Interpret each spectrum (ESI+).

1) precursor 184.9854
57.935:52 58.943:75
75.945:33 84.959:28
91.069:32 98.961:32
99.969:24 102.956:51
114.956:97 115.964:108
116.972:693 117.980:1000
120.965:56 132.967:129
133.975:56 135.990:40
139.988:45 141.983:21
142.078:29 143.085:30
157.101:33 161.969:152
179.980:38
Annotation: Reads as inorganic or metal-containing ion. (p = 0.80). Retention time: 348 s.

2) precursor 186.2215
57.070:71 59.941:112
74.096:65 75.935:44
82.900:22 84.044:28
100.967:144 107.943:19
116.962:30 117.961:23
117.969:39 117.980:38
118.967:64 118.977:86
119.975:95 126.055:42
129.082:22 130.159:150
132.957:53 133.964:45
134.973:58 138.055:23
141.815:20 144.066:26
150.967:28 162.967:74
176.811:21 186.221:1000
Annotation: The ion is C12H28N+. Retention time: 348 s.

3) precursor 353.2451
54.034:36 84.081:1000[C5H10N+]
104.025:39 124.076:42[C7H10NO+]
126.091:178[C7H12NO+] 182.154:232[C11H20NO+]
265.227:103[C16H29N2O+] 271.060:65
273.066:75 307.238:196[C18H31N2O2+]
311.234:68[C17H31N2O3+] 335.231:58[C19H31N2O3+]
353.241:191[precursor]
Annotation: Best ion formula, uncertain: C19H33N2O4+. (p = 0.78). Retention time: 351 s.

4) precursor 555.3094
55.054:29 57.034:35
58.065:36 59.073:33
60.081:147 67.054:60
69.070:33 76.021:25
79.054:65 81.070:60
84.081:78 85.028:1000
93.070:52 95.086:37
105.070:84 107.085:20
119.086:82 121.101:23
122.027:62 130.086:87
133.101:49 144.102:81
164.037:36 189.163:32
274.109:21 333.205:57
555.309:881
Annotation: Formula candidates: C28H47N2O7S+ (score 0.68, explains 100%). If C28H47N2O7S+: fragments: 333.205 C20H29O4+, 144.102 C7H14NO2+, 133.101 C10H13+, 130.086 C6H12NO2+, 122.027 C3H8NO2S+, 119.086 C9H11+, 105.070 C8H9+, 93.070 C7H9+, 85.028 C4H5O2+, 84.081 C5H10N+, 81.070 C6H9+, 79.054 C6H7+, 67.054 C5H7+, 60.081 C3H10N+. Retention time: 352 s.

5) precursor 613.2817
81.070:86[C6H9+] 93.070:93[C7H9+]
95.085:93[C7H11+] 105.070:91[C8H9+]
108.011:67[C2H6NO2S+] 109.101:78[C8H13+]
119.086:79[C9H11+] 126.022:711[C2H8NO3S+]
131.086:90[C10H11+] 143.085:86[C11H11+]
145.101:71[C11H13+] 157.101:107[C12H13+]
159.117:177[C12H15+] 171.117:116[C13H15+]
185.133:95[C14H17+] 199.147:152[C15H19+]
208.064:133[C7H14NO4S+] 209.131:219[C8H21N2O2S+]
211.147:92[C16H19+] 213.163:123[C16H21+]
227.142:155[C16H19O+] 227.179:86[C17H23+]
319.242:163 337.252:281
462.267:1000 480.277:587
498.289:403 516.297:152[C26H46NO7S+]
Annotation: The ion is C26H49N2O10S2+. Likely class: Steroids and steroid derivatives. (p = 0.97). Retention time: 353 s.

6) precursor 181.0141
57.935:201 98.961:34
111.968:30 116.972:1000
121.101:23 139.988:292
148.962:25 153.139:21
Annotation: Reads as inorganic or metal-containing ion. (p = 0.80). Retention time: 359 s.

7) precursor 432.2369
55.054:24 69.033:80[C4H5O+]
79.054:28 83.049:42[C5H7O+]
85.028:37 91.054:26
93.070:113[C7H9+] 105.070:1000[C8H9+]
111.044:20 119.049:21
121.065:232[C8H9O+] 129.055:34
147.065:37 267.122:40[C14H19O5+]
387.180:47[C22H27O6+]
Annotation: Best ion formula, uncertain: C24H34NO6+. (p = 0.85). Retention time: 359 s.

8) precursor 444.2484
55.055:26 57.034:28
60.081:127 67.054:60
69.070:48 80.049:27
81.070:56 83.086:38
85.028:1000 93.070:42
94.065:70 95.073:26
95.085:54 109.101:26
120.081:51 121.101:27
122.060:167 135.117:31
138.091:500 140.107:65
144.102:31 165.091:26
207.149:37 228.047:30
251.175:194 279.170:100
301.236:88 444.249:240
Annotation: Formula candidates: C24H34N3O5+ (score 0.73, explains 94%). If right, neutral C24H33N3O5, [M+H]+. If C24H34N3O5+: fragment formulas: 279.170 C15H23N2O3+, 251.175 C14H23N2O2+, 140.107 C8H14NO+, 138.091 C8H12NO+, 122.060 C7H8NO+, 120.081 C8H10N+, 95.085 C7H11+, 94.065 C6H8N+, 93.070 C7H9+, 85.028 C4H5O2+, 81.070 C6H9+, 69.070 C5H9+, 67.054 C5H7+, 60.081 C3H10N+. Retention time: 359 s.

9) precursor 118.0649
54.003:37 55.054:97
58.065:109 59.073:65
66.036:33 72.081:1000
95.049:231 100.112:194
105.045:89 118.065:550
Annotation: The ion is C8H8N+. Retention time: 360 s.

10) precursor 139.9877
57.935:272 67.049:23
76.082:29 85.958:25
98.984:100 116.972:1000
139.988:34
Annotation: Reads as inorganic or metal-containing ion. (p = 0.80). Retention time: 362 s.

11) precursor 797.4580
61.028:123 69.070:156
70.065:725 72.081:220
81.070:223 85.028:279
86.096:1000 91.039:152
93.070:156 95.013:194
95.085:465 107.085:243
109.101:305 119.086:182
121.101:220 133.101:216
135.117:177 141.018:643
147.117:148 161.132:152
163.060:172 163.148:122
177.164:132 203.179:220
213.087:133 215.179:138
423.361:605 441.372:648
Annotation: Low-mass fragments fit 163.148 C12H19+, 163.060 C6H11O5+, 161.132 C12H17+, 147.117 C11H15+, 141.018 C6H5O4+, 135.117 C10H15+, 133.101 C10H13+, 121.101 C9H13+, 119.086 C9H11+, 109.101 C8H13+, 107.085 C8H11+, 95.085 C7H11+, 95.013 C5H3O2+, 93.070 C7H9+, 91.039 C3H7O3+, 86.096 C5H12N+, 85.028 C4H5O2+, 81.070 C6H9+, 72.081 C4H10N+, 70.065 C4H8N+, 69.070 C5H9+, 61.028 C2H5O2+. Retention time: 364 s.

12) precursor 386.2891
55.054:118[C4H7+] 57.070:19
60.081:166[C3H10N+] 67.054:305[C5H7+]
69.070:57[C5H9+] 81.070:235[C6H9+]
83.085:191[C6H11+] 84.081:19
85.028:143[C4H5O2+] 85.065:20
91.070:20 93.070:39[C7H9+]
95.085:778[C7H11+] 97.095:20
97.101:74[C7H13+] 107.073:19
107.085:23 109.101:405[C8H13+]
121.101:22 123.116:81[C9H15+]
130.049:19 144.102:35[C7H14NO2+]
165.164:105[C12H21+] 183.175:140[C12H23O+]
205.158:26 209.137:22
327.216:31 386.290:1000[precursor]
Annotation: The ion is C21H40NO5+. (p = 1.00). Retention time: 365 s.

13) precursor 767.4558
81.070:371[C6H9+] 85.028:235[C4H5O2+]
93.070:329[C7H9+] 95.013:336[C5H3O2+]
95.085:889[C7H11+] 97.028:199[C5H5O2+]
105.070:285[C8H9+] 107.085:532[C8H11+]
109.101:609[C8H13+] 119.085:449[C9H11+]
121.101:424[C9H13+] 123.116:223[C9H15+]
133.101:315[C10H13+] 135.117:394[C10H15+]
141.018:888[C6H5O4+] 147.116:252[C11H15+]
149.132:257[C11H17+] 161.132:303[C12H17+]
163.148:281[C12H19+] 175.148:213[C13H19+]
177.164:205[C13H21+] 189.163:238[C14H21+]
201.163:227[C15H21+] 203.179:355[C15H23+]
217.195:254[C16H25+] 247.205:193[C17H27O+]
423.361:989[C30H47O+] 441.372:1000[C30H49O2+]
Annotation: Likely Soyasaponin IV, CC1(C)CC(O)C2(C)CCC3(C)C(=CCC4C5(C)CCC(OC6OC(C(=O)O)C(O)C(O)C6OC6OCC(O)C(O)C6O)C(C)(CO)C5CCC43C)C2C1 or a close isomer (C41H66O13, [M+H]+). Likely class: Prenol lipids. (p = 0.90). Retention time: 370 s.
Structure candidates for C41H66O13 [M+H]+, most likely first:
  Soyasaponin IV, CC1(C)CC(O)C2(C)CCC3(C)C(=CCC4C5(C)CCC(OC6OC(C(=O)O)C(O)C(O)C6OC6OCC(O)C(O)C6O)C(C)(CO)C5CCC43C)C2C1 (18%)
  none of these (82%)

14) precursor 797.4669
61.028:195[C2H5O2+] 81.070:315[C6H9+]
85.028:467[C4H5O2+] 91.039:232[C3H7O3+]
93.070:233[C7H9+] 95.013:368[C5H3O2+]
95.085:733[C7H11+] 105.070:229[C8H9+]
107.085:495[C8H11+] 109.101:506[C8H13+]
119.086:352[C9H11+] 121.101:345[C9H13+]
123.117:237[C9H15+] 133.101:313[C10H13+]
135.117:357[C10H15+] 141.018:987[C6H5O4+]
147.116:310[C11H15+] 149.132:206[C11H17+]
159.117:214[C12H15+] 161.132:306[C12H17+]
163.060:311[C6H11O5+] 163.148:250[C12H19+]
177.164:186[C13H21+] 189.163:241[C14H21+]
203.179:335[C15H23+] 217.195:186[C16H25+]
423.362:1000[C30H47O+] 441.372:885[C30H49O2+]
Annotation: [M+H]+ of C42H68O14; a weak lead is Soyasaponin III, CC1(C)CC(O)C2(C)CCC3(C)C(=CCC4C5(C)CCC(OC6OC(C(=O)O)C(O)C(O)C6OC6OC(CO)C(O)C(O)C6O)C(C)(CO)C5CCC43C)C2C1 or something close to it. (p = 0.52). Retention time: 372 s.
Structure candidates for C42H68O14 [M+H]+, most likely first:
  Soyasaponin III, CC1(C)CC(O)C2(C)CCC3(C)C(=CCC4C5(C)CCC(OC6OC(C(=O)O)C(O)C(O)C6OC6OC(CO)C(O)C(O)C6O)C(C)(CO)C5CCC43C)C2C1 (29%)
  none of these (71%)

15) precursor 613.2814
67.054:58[C5H7+] 81.070:104[C6H9+]
93.070:73[C7H9+] 95.086:79[C7H11+]
105.070:82[C8H9+] 107.086:130[C8H11+]
109.101:54[C8H13+] 119.086:90[C9H11+]
126.022:580[C2H8NO3S+] 133.102:83[C10H13+]
143.086:78[C11H11+] 145.102:121[C11H13+]
157.101:63[C12H13+] 159.118:106[C12H15+]
199.148:82[C15H19+] 208.065:159
209.133:219 213.164:144[C16H21+]
223.149:63 225.165:65
227.144:124[C16H19O+] 227.180:97[C17H23+]
319.243:164 337.253:343
462.267:1000 480.276:437
498.289:375 516.300:153[C26H46NO7S+]
Annotation: The ion is C26H49N2O10S2+. Likely class: Steroids and steroid derivatives. (p = 0.97). Retention time: 376 s.

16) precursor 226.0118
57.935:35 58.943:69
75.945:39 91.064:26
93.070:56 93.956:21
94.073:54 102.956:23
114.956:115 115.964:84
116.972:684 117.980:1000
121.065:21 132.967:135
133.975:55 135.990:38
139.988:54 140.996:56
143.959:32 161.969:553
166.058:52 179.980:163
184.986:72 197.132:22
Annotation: Reads as inorganic or metal-containing ion. (p = 0.80). Retention time: 377 s.

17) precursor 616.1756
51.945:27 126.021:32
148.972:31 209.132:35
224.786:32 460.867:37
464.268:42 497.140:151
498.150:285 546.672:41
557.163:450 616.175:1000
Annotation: Formula candidates: C28H30N3O13+ (score 0.12, explains 69%). Retention time: 378 s.

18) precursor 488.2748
67.054:27 69.070:123[C5H9+]
70.065:344[C4H8N+] 84.045:28
86.096:1000[C5H12N+] 91.054:70[C7H7+]
116.070:897[C5H10NO2+] 147.081:27
365.111:31 474.965:29
Annotation: Ion C26H38N3O6+, likely [M+H]+ of C26H37N3O6; structure open. (p = 0.81). Retention time: 380 s.
Structure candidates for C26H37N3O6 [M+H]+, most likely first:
  CCC(C)C(NC(=O)C(=O)Cc1ccccc1)C(=O)NC(C(=O)N1CCCC1C(=O)O)C(C)CC (in silico) (9%)
  CCC(C)C(NC(=O)C(CC(C)C)NC(=O)C(=O)Cc1ccccc1)C(=O)N1CCCC1C(=O)O (in silico) (3%)
  none of these (88%)

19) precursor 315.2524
55.054:217[C4H7+] 67.054:686[C5H7+]
69.070:331[C5H9+] 71.049:77[C4H7O+]
79.054:212[C6H7+] 81.070:1000[C6H9+]
83.085:177[C6H11+] 85.065:91[C5H9O+]
91.068:78 93.070:268[C7H9+]
95.085:852[C7H11+] 97.101:112[C7H13+]
105.070:120[C8H9+] 107.085:171[C8H11+]
109.101:404[C8H13+] 119.085:103[C9H11+]
121.101:226[C9H13+] 123.117:197[C9H15+]
133.101:89[C10H13+] 135.117:132[C10H15+]
137.132:104[C10H17+] 147.116:83[C11H15+]
149.132:75[C11H17+] 161.132:81[C12H17+]
243.210:109[C18H27+] 261.221:207[C18H29O+]
279.231:733[C18H31O2+] 297.242:177[C18H33O3+]
Annotation: Tentatively the lipid FA 18:1;O2 (C18H34O4, [M+H]+). (p = 0.55). Retention time: 382 s.

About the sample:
Source: Mus musculus
MS platform: Q Exactive
Preparation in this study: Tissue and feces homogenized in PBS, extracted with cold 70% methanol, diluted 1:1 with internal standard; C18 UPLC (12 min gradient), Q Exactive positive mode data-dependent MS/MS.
Sample: material: cecum; extract: 70% methanol
Title: BAAT knockout mouse metabolome
